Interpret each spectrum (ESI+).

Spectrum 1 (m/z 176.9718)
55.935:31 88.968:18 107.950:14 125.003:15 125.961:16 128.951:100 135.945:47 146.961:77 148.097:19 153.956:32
Reads as inorganic or metal-containing ion. tR 235 s.

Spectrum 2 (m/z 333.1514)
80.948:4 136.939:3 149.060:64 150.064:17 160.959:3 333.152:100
[M+Na]+ of C13H26O8; best candidate, uncertain: O=COCCOCCOCCOCCOCCOCCO. Class: Carboxylic acids and derivatives. This ion alone may not settle the call. tR 236 s.
Peaks:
  149.060 = C9H9O2+ (C4H17NaO6 lost)
  333.152 = C13H26NaO8+ precursor

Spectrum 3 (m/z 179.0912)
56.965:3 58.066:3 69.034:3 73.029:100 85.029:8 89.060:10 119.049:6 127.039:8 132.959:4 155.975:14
Best ion formula, uncertain: C7H15O5+. tR 237 s.
Peaks:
  73.029 = C3H5O2+ (C4H10O3 lost)
  85.029 = C4H5O2+ (C3H10O3 lost)
  89.060 = C4H9O2+ (C3H6O3 lost)
  127.039 = C6H7O3+ (CH8O2 lost)
Chance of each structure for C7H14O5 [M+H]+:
  2-[2-(2-hydroxyethoxy)ethoxy]ethyl formate, O=COCCOCCOCCO 22%
  other 78%

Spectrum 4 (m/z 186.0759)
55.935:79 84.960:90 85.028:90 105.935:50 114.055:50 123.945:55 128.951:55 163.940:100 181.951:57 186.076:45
Reads as inorganic or metal-containing ion. tR 237 s.

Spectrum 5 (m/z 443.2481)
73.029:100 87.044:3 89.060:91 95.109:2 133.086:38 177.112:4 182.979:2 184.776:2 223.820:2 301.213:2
C19H39O11+; most likely C19H38O11 as [M+H]+. No structure assigned. tR 237 s.
Peaks:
  73.029 = C3H5O2+
  89.060 = C4H9O2+
  177.112 = C8H17O4+
Chance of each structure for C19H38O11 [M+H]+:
  O=COCCOCCOCCOCCOCCOCCOCCOCCOCCO (in silico) 17%
  O=C(O)CCOCCOCCOCCOCCOCCOCCOCCOCCO 5%
  other 78%

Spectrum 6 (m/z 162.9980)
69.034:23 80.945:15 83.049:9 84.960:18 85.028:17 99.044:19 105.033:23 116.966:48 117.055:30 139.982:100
Reads as inorganic or metal-containing ion. A better scan would help confirm this. tR 238 s.

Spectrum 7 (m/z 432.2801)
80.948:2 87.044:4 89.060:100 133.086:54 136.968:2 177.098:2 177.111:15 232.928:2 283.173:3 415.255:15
Likely Nonaethylene glycol, OCCOCCOCCOCCOCCOCCOCCOCCOCCO (C18H38O10, [M+NH4]+). Class: Organooxygen compounds. tR 241 s.
Peaks:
  89.060 = C4H9O2+
  177.111 = C8H17O4+
  415.255 = C18H39O10+ (NH3 lost)
Chance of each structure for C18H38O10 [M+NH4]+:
  Nonaethylene glycol, OCCOCCOCCOCCOCCOCCOCCOCCOCCO 87%
  other 13%

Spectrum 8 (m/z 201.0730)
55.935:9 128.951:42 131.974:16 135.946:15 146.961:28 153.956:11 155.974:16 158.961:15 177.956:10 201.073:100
Reads as inorganic or metal-containing ion. tR 242 s.

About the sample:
Mass spectrometer: Q Exactive
Run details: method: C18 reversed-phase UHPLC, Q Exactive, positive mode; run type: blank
Project: EMP 500 Metabolomics
Keywords: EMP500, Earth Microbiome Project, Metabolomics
